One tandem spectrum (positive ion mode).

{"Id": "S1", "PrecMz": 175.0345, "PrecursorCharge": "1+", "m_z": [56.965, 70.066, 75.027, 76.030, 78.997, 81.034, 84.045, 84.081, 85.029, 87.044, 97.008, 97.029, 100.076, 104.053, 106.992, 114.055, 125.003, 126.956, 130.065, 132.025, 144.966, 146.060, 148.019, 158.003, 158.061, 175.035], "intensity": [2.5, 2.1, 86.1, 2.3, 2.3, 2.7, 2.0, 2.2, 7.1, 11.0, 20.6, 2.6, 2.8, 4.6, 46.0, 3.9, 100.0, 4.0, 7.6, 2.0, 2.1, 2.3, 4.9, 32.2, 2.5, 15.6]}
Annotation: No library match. Formula: undetermined. Retention 69 s.

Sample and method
Species: Mus musculus
Mass spectrometer: Q Exactive
Run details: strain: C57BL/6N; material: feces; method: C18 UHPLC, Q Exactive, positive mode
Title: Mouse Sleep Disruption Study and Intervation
